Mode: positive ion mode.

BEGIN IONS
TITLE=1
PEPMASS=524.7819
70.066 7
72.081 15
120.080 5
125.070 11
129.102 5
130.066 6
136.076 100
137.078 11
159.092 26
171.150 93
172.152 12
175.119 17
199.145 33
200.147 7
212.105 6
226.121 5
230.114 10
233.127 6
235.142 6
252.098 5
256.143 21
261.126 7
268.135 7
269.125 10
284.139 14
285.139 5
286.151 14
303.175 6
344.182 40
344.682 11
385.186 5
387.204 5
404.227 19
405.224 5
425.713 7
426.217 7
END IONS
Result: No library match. Formula: undetermined. Small ions: 171.150 C9H19N2O+, 159.092 C10H11N2+, 136.076 C8H10NO+, 130.066 C9H8N+, 120.080 C8H10N+, 72.081 C4H10N+. tR 3.4 min.

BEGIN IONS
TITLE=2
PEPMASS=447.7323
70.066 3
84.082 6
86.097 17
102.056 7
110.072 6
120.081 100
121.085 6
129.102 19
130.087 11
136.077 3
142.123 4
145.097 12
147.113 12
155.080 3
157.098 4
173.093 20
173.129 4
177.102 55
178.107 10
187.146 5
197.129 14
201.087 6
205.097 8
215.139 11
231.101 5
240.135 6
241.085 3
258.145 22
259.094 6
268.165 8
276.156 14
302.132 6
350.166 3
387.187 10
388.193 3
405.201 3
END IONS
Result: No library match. Formula: undetermined. Small ions: 173.093 C7H13N2O3+, 147.113 C6H15N2O2+, 145.097 C6H13N2O2+, 130.087 C6H12NO2+, 129.102 C6H13N2O+, 120.081 C8H10N+, 86.097 C5H12N+. tR 3.1 min.

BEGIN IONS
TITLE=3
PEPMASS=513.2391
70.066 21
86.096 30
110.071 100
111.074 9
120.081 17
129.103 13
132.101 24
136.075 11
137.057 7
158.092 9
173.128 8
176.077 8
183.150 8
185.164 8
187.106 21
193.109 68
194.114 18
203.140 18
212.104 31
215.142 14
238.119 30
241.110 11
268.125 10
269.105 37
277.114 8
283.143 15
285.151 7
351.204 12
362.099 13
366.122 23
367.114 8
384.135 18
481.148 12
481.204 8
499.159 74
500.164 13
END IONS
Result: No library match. Formula: undetermined. Small ions: 158.092 C6H12N3O2+, 136.075 C8H10NO+, 129.103 C6H13N2O+, 120.081 C8H10N+, 110.071 C5H8N3+, 86.096 C5H12N+. tR 3.5 min.

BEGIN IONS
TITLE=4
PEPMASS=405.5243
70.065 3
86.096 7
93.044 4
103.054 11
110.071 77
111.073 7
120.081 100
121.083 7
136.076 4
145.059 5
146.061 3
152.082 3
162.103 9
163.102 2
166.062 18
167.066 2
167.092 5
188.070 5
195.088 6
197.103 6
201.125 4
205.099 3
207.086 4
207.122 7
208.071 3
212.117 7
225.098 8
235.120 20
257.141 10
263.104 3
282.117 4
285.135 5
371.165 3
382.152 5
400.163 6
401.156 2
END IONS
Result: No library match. Formula: undetermined. Small ions: 162.103 C9H12N3+, 120.081 C8H10N+, 110.071 C5H8N3+, 103.054 C8H7+, 86.096 C5H12N+. tR 3.5 min.

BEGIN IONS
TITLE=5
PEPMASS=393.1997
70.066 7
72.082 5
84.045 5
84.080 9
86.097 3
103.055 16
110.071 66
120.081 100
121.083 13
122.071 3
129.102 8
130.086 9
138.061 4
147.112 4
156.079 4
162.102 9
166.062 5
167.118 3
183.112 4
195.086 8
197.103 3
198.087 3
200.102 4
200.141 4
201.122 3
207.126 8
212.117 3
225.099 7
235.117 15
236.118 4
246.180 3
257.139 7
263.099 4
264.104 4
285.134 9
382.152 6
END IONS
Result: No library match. Ranked ion formulas (unconfirmed): C19H26N6NaO2+ (79% of fragment height). Small ions: 162.102 C9H12N3+, 130.086 C6H12NO2+, 129.102 C6H13N2O+, 120.081 C8H10N+, 110.071 C5H8N3+, 70.066 C4H8N+. tR 3.4 min.

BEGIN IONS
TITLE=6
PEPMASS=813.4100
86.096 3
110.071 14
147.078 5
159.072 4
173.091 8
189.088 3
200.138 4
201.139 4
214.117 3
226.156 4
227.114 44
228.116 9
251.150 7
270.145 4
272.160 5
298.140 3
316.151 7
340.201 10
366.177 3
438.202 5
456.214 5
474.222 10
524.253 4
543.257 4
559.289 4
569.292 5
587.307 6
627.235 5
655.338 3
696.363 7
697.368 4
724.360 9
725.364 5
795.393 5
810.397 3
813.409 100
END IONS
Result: C34H57N10O13+; most likely C34H56N10O13 as [M+H]+. No structure assigned. Likely class: Polypeptides. (p = 0.85). tR 3.2 min.
Peak assignments: 813.409: precursor; 724.360: C31H50N9O11+; 696.363: C27H52N8O13+•; 655.338: C23H47N10O12+; 627.235: C24H35N8O12+; 524.253: C15H38N7O13+; 456.214: C24H30N3O6+; 272.160: C12H22N3O4+; 270.145: C12H20N3O4+; 251.150: C12H19N4O2+; 227.114: C9H15N4O3+; 226.156: C11H20N3O2+; 201.139: C13H17N2+; 110.071: C5H8N3+; 86.096: C5H12N+

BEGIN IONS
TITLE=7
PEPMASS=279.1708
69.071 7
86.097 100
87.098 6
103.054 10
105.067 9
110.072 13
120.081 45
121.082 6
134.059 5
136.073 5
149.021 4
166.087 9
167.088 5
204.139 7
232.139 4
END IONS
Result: Tentatively H-Leu-Phe-OH, CC(C)CC(N)C(=O)NC(Cc1ccccc1)C(=O)O or a related isomer (C15H22N2O3, [M+H]+). Likely class: Carboxylic acids and derivatives. (p = 0.50). tR 3.1 min.
Structure candidates for C15H22N2O3 [M+H]+, most likely first: H-Leu-Phe-OH, CC(C)CC(N)C(=O)NC(Cc1ccccc1)C(=O)O: 50%; H-Ile-Phe, CCC(C)C(N)C(=O)NC(Cc1ccccc1)C(=O)O: 6%; not listed: 44%
Peak assignments: 204.139: C13H18NO+; 166.087: C9H12NO2+; 134.059: C8H8NO+; 120.081: C8H10N+; 103.054: C8H7+; 86.097: C5H12N+

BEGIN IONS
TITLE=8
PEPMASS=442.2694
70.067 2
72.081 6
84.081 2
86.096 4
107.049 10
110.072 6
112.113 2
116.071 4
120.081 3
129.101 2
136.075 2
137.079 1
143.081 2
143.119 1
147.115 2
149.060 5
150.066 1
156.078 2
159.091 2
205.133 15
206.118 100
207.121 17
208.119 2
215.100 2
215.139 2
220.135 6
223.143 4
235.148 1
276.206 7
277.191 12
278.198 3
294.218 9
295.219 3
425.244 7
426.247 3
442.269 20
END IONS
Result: C25H36N3O4+; most likely C25H35N3O4 as [M+H]+. No structure assigned. Likely class: Phenols. (p = 0.85). tR 3.3 min.
Structure candidates for C25H35N3O4 [M+H]+, most likely first: NCCCCN(CCCNC(=O)CCc1ccc(O)cc1)C(=O)CCc1ccc(O)cc1 (in silico): 11%; O=C(CCc1ccc(O)cc1)NCCCCNCCCNC(=O)CCc1ccc(O)cc1 (in silico): 5%; not listed: 84%
Peak assignments: 442.269: precursor; 425.244: C25H33N2O4+; 294.218: C16H28N3O2+; 277.191: C16H25N2O2+; 223.143: C12H19N2O2+; 206.118: C12H16NO2+; 205.133: C12H17N2O+; 149.060: C9H9O2+; 107.049: C7H7O+; 86.096: C5H12N+; 72.081: C4H10N+

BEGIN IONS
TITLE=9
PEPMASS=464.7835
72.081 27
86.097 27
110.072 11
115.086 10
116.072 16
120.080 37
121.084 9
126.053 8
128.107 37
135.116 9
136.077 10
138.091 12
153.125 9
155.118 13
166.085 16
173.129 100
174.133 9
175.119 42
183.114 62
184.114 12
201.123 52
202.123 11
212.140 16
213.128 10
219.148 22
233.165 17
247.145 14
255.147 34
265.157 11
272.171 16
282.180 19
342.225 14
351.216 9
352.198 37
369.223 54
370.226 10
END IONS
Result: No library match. Formula: undetermined. Small ions: 173.129 C8H17N2O2+, 155.118 C8H15N2O+, 128.107 C7H14NO+, 115.086 C5H11N2O+, 86.097 C5H12N+, 72.081 C4H10N+. tR 3.5 min.

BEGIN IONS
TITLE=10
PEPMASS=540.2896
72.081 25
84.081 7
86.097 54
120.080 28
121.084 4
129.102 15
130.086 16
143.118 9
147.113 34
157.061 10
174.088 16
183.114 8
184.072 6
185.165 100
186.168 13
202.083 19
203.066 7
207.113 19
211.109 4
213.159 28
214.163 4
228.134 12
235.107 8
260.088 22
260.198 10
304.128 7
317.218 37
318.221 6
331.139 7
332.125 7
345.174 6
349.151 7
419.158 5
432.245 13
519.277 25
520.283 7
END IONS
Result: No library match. Formula: undetermined. Small ions: 157.061 C6H9N2O3+, 147.113 C6H15N2O2+, 143.118 C7H15N2O+, 130.086 C6H12NO2+, 129.102 C6H13N2O+, 120.080 C8H10N+, 86.097 C5H12N+, 84.081 C5H10N+, 72.081 C4H10N+. tR 3.3 min.

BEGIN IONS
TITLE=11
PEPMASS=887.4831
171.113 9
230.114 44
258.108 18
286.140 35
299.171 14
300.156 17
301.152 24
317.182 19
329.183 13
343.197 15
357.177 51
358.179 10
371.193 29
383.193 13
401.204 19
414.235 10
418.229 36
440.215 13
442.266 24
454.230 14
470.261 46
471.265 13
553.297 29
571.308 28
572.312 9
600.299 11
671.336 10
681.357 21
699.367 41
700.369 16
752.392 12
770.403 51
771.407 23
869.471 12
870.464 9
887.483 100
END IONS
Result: Ion formula probably C38H67N10O14+. (p = 0.69). tR 3.4 min.
Peak assignments: 887.483: precursor; 869.471: C38H65N10O13+; 770.403: C33H56N9O12+; 752.392: C33H54N9O11+; 699.367: C30H51N8O11+; 671.336: C28H47N8O11+; 317.182: C13H25N4O5+; 301.152: C13H17N8O+; 300.156: C13H22N3O5+; 286.140: C12H20N3O5+; 258.108: C10H16N3O5+; 230.114: C9H16N3O4+; 171.113: C8H15N2O2+

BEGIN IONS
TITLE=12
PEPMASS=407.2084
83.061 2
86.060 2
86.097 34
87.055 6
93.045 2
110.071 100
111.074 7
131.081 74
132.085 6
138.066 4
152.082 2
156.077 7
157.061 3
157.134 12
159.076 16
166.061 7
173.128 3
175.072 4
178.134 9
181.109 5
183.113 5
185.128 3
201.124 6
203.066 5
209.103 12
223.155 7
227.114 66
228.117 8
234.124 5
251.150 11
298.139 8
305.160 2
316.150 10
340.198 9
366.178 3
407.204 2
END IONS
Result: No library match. Ranked ion formulas (unconfirmed): C23H27N4O3+ (79% of fragment height). Small ions: 159.076 C6H11N2O3+, 157.134 C8H17N2O+, 156.077 C6H10N3O2+, 131.081 C5H11N2O2+, 110.071 C5H8N3+, 87.055 C3H7N2O+, 86.097 C5H12N+. tR 3.2 min.

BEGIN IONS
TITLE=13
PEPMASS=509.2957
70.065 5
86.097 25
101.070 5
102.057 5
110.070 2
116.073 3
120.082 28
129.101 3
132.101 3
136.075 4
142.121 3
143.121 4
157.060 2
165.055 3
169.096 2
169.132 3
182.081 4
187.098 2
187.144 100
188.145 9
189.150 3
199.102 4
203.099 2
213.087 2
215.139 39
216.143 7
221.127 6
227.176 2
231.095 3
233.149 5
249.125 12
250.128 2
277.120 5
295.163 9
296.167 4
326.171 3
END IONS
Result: C25H41N4O7+; most likely C25H40N4O7 as [M+H]+. No structure assigned. (p = 0.88). tR 3.3 min.
Peak assignments: 215.139: C10H19N2O3+; 187.144: C9H19N2O2+; 120.082: C8H10N+; 101.070: C4H9N2O+; 86.097: C5H12N+; 70.065: C4H8N+

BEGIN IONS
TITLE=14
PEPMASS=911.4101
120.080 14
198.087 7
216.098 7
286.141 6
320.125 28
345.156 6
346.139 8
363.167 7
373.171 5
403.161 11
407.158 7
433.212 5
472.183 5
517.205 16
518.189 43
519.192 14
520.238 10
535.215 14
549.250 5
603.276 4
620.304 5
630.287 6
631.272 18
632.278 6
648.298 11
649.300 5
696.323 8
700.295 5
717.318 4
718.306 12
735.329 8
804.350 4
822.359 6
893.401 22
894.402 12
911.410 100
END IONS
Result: Ion formula probably C38H59N10O16+. (p = 0.69). tR 3.3 min.
Peak assignments: 911.410: precursor; 893.401: C38H57N10O15+; 216.098: C8H14N3O4+; 198.087: C8H12N3O3+; 120.080: C8H10N+

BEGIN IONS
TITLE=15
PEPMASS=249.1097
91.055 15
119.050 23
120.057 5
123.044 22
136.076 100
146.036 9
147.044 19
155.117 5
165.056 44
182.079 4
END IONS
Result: Ion formula C12H18NaO4+; adduct and structure open. Another ion of the same compound would help confirm this. tR 3.2 min.

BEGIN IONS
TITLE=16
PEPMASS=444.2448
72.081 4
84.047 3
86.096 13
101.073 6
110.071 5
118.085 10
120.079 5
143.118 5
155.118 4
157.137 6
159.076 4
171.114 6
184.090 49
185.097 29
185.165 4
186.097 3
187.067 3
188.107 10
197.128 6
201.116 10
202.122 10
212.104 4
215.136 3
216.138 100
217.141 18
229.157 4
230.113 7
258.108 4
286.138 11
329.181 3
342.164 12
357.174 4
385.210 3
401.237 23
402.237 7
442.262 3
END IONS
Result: Ion formula probably C19H34N5O7+. The call may need more than this one scan. (p = 0.57). tR 3.4 min.
Peak assignments: 258.108: C10H16N3O5+; 230.113: C9H16N3O4+; 216.138: C14H18NO+; 212.104: C9H14N3O3+; 202.122: C13H16NO+; 188.107: C12H14NO+; 185.165: C10H21N2O+; 185.097: C13H13O+; 171.114: C8H15N2O2+; 143.118: C7H15N2O+; 110.071: C5H8N3+; 86.096: C5H12N+

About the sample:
Species: Acinonyx jubatus
Mass spectrometer: maXis
Health: healthy
Material: feces
Title: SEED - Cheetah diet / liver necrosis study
